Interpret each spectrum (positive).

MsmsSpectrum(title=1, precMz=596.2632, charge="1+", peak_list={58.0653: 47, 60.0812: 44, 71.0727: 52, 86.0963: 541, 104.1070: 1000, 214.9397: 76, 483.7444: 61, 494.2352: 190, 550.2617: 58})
Candidate ion formulas, none certain: C24H42N3O14+, score 0.16. Small ions: 104.1070 C5H14NO+, 86.0963 C5H12N+. Possible markers: 104.1070 (choline), 86.0963 (leucine or isoleucine immonium). Retention 367 s.

MsmsSpectrum(title=2, precMz=462.2968, charge="1+", peak_list={55.0546: (61, "C4H7+"), 56.0500: 32, 62.0604: 27, 67.0546: (188, "C5H7+"), 69.0702: (139, "C5H9+"), 70.0653: (111, "C4H8N+"), 74.0602: 23, 79.0544: (86, "C6H7+"), 81.0699: (249, "C6H9+"), 82.0651: 39, 83.0856: (85, "C6H11+"), 84.0808: (99, "C5H10N+"), 93.0698: (96, "C7H9+"), 95.0856: (220, "C7H11+"), 97.1014: 28, 98.9840: (68, "H4O4P+"), 105.0696: 31, 107.0854: (105, "C8H11+"), 109.1012: (67, "C8H13+"), 121.1007: (156, "C9H13+"), 123.1168: 32, 133.1008: 28, 135.1167: (71, "C10H15+"), 149.1325: 32, 155.0099: (76, "C3H8O5P+"), 173.0212: 25, 180.1750: 31, 247.2414: (66, "C18H31+"), 290.2838: (1000, "C20H36N+"), 291.2873: 90, 308.2942: (936, "C20H38NO+"), 309.2979: 79, 388.2611: (101, "C20H39NO4P+ (loss of C3H6O2)"), 444.2871: (459, "C23H43NO5P+ (loss of H2O)"), 445.2910: 61, 462.2973: (578, "C23H45NO6P+ precursor")})
Probably LPE O-18:3, C23H44NO6P, as [M+H]+. Estimated probability 0.85. Retention 369 s.

MsmsSpectrum(title=3, precMz=506.3594, charge="1+", peak_list={60.0812: 34, 86.0965: (112, "C5H12N+"), 88.0394: 39, 104.1069: (1000, "C5H14NO+"), 105.1101: 25, 124.9998: (53, "C2H6O4P+"), 184.0732: (139, "C5H15NO4P+"), 506.3596: (99, "C26H53NO6P+ precursor")})
Probably LPC O-18:2, C26H52NO6P, as [M+H]+. Estimated probability 0.78. Retention 369 s.

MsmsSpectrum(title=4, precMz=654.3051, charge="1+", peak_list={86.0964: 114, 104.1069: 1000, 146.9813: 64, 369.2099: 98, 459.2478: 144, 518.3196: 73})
Small ions: 104.1069 C5H14NO+, 86.0964 C5H12N+. Possible markers: 104.1069 (choline). Retention 372 s.

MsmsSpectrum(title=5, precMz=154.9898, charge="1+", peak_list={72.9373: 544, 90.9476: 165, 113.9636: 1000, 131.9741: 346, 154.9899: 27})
Reads as inorganic or metal-containing ion. Estimated probability 0.80. Retention 372 s.

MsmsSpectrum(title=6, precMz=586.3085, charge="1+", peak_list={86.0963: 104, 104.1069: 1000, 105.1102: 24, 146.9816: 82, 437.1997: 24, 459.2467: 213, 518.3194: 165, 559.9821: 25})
Small ions: 104.1069 C5H14NO+, 86.0963 C5H12N+. Possible markers: 104.1069 (choline). Retention 372 s.

MsmsSpectrum(title=7, precMz=478.3289, charge="1+", peak_list={57.0703: (67, "C4H9+"), 71.0732: 67, 71.0858: (58, "C5H11+"), 81.0700: 35, 83.0853: 32, 85.1013: (41, "C6H13+"), 86.0964: (1000, "C5H12N+"), 87.0995: 26, 95.0857: 37, 109.1010: 25, 123.1166: 22, 124.9997: (231, "C2H6O4P+"), 163.0154: (326, "C5H8O4P+"), 181.0261: (50, "C5H10O5P+"), 184.0732: (86, "C5H15NO4P+"), 283.2622: 23, 419.2552: (139, "C21H40O6P+ (loss of C3H9N)"), 478.3286: (979, "C24H49NO6P+ precursor")})
Probably LPC 16:0, C24H50NO7P, as [M+H-H2O]+. Estimated probability 0.82. Retention 373 s.

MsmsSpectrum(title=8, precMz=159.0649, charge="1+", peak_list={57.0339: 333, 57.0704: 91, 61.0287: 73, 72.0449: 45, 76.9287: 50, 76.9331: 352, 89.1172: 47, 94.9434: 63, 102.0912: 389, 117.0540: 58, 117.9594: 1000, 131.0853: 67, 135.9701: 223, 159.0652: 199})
Reads as inorganic or metal-containing ion. Estimated probability 0.80. Retention 376 s.

MsmsSpectrum(title=9, precMz=304.2988, charge="1+", peak_list={58.0656: (240, "C3H8N+"), 91.0542: (645, "C7H7+"), 128.9655: 35, 184.0734: 31, 196.0065: 36, 212.2371: (308, "C14H30N+ (loss of C7H8)"), 296.9664: 30, 304.2991: (1000, "C21H38N+ precursor")})
[M]+ of C21H38N; probably Benzododecinium, CCCCCCCCCCCC[N+](C)(C)Cc1ccccc1 or a near isomer. Likely class: Benzene and substituted derivatives. Estimated probability 0.76. Retention 377 s.
Structure candidates for C21H38N [M]+, most likely first: Benzododecinium, CCCCCCCCCCCC[N+](C)(C)Cc1ccccc1 (76%) | something else (24%)

MsmsSpectrum(title=10, precMz=439.3633, charge="1+", peak_list={55.0546: 11, 60.0560: 55, 62.0604: 17, 67.0544: (15, "C5H7+"), 69.0701: (27, "C5H9+"), 70.0654: (211, "C4H8N+"), 71.0495: (19, "C4H7O+"), 71.0857: 10, 72.0809: (21, "C4H10N+"), 75.0443: 12, 81.0698: (20, "C6H9+"), 83.0854: (23, "C6H11+"), 95.0603: 10, 95.0855: (23, "C7H11+"), 97.0762: (18, "C5H9N2+"), 97.1010: 14, 109.1009: (16, "C8H13+"), 112.0868: (136, "C5H10N3+"), 113.0710: (27, "C5H9N2O+"), 114.1026: (23, "C5H12N3+"), 115.0865: (112, "C5H11N2O+"), 116.0705: (177, "C5H10NO2+"), 121.1008: (18, "C9H13+"), 130.0975: (28, "C5H12N3O+"), 135.1167: (15, "C10H15+"), 157.1084: (16, "C6H13N4O+"), 158.0923: (349, "C6H12N3O2+"), 175.1188: (203, "C6H15N4O2+"), 336.3248: 10, 379.3311: (28, "C23H43N2O2+ (loss of CH4N2O)"), 380.3149: (100, "C23H42NO3+ (loss of CH5N3)"), 422.3371: (99, "C24H44N3O3+ (loss of NH3)"), 439.3637: (1000, "C24H47N4O3+ precursor")})
Tentatively the lipid FA 18:1 amide of arginine (C24H46N4O3, [M+H]+). Estimated probability 0.53. Retention 378 s.

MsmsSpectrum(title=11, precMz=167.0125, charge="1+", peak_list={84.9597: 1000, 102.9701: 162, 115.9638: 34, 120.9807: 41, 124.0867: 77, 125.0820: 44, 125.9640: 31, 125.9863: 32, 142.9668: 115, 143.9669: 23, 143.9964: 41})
Reads as calcium adduct ion (CaC5H7N2O2+). Estimated probability 0.86. Retention 379 s.

MsmsSpectrum(title=12, precMz=319.2235, charge="1+", peak_list={301.2133: (684, "C18H30NaO2+ (loss of H2O)"), 301.2480: 22, 302.2176: 51, 319.2240: (1000, "C18H32NaO3+ precursor")})
Composition C18H32NaO3+; not identified further. A better scan would help confirm this. Estimated probability 0.90. Retention 380 s.

MsmsSpectrum(title=13, precMz=540.3646, charge="1+", peak_list={60.0812: (64, "C3H10N+"), 86.0963: (157, "C5H12N+"), 104.1068: (1000, "C5H14NO+"), 124.9997: (71, "C2H6O4P+"), 184.0732: (776, "C5H15NO4P+"), 540.3704: (103, "C26H55NO8P+ precursor")})
Ion C26H55NO8P+, likely [M+H]+ of C26H54NO8P; structure open. Likely class: Glycerophospholipids. Estimated probability 0.95. Retention 380 s.

MsmsSpectrum(title=14, precMz=261.2206, charge="1+", peak_list={57.0703: (51, "C4H9+"), 67.0546: (163, "C5H7+"), 69.0701: (61, "C5H9+"), 79.0545: (62, "C6H7+"), 81.0699: (228, "C6H9+"), 83.0856: (40, "C6H11+"), 85.0649: (34, "C5H9O+"), 91.0541: (56, "C7H7+"), 93.0697: (284, "C7H9+"), 95.0855: (208, "C7H11+"), 105.0700: (77, "C8H9+"), 107.0854: (229, "C8H11+"), 109.1010: (122, "C8H13+"), 119.0856: (132, "C9H11+"), 121.1011: (211, "C9H13+"), 123.1168: (39, "C9H15+"), 131.0856: (182, "C10H11+"), 133.1012: (160, "C10H13+"), 135.1166: (209, "C10H15+"), 145.1013: (138, "C11H13+"), 147.1170: (83, "C11H15+"), 149.1325: (136, "C11H17+"), 159.1162: (179, "C12H15+"), 161.1322: (151, "C12H17+"), 163.1479: (146, "C12H19+ (loss of C6H10O)"), 173.1326: (189, "C13H17+ (loss of C5H12O)"), 175.1479: (42, "C13H19+ (loss of C5H10O)"), 177.1635: (48, "C13H21+ (loss of C5H8O)"), 187.1485: (69, "C14H19+ (loss of C4H10O)"), 201.1635: (37, "C15H21+ (loss of C3H8O)"), 217.1946: (47, "C16H25+ (loss of C2H4O)"), 243.2107: (628, "C18H27+ (loss of H2O)"), 248.9573: 34, 261.2207: (1000, "C18H29O+ precursor")})
Tentatively the lipid FA 18:3 (C18H30O2, [M+H-H2O]+). Estimated probability 0.54. Retention 381 s.

MsmsSpectrum(title=15, precMz=194.1171, charge="1+", peak_list={58.0656: (172, "C3H8N+"), 71.9521: 34, 81.0699: (23, "C6H9+"), 107.0489: 21, 111.9683: 37, 112.9664: 11, 135.0439: (533, "C8H7O2+ (loss of C3H9N)"), 135.1166: 20, 136.0470: 22, 194.1173: (1000, "C11H16NO2+ precursor")})
Tentatively (4-carboxyphenyl)methyl-trimethylazanium, C[N+](C)(C)Cc1ccc(C(=O)O)cc1 (C11H16NO2, [M]+). Estimated probability 0.57. Retention 381 s.
Structure candidates for C11H16NO2 [M]+, most likely first: (4-carboxyphenyl)methyl-trimethylazanium, C[N+](C)(C)Cc1ccc(C(=O)O)cc1 (57%) | (3-carboxyphenyl)methyl-trimethylazanium, C[N+](C)(C)Cc1cccc(C(=O)O)c1 (6%) | something else (37%)

MsmsSpectrum(title=16, precMz=335.1880, charge="1+", peak_list={50.9480: 34, 64.9315: 36, 65.0159: (37, "C2H6Cl+"), 70.8773: 39, 122.0115: 41, 189.0052: 50, 304.8574: 46, 317.1781: (476, "C19H26ClN2+ (loss of H2O)"), 335.1883: (1000, "C19H28ClN2O+ precursor")})
Best ion formula, uncertain: C19H28ClN2O+. Estimated probability 0.50. Retention 381 s.

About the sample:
Organism: Mus musculus
Instrument: Q Exactive
Preparation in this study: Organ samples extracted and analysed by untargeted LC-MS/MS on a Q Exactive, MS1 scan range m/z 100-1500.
Sex: female
Material: spleen
Title: ABX 3D Mouse Plates 22-28
Tags: 3DMouse
Accession: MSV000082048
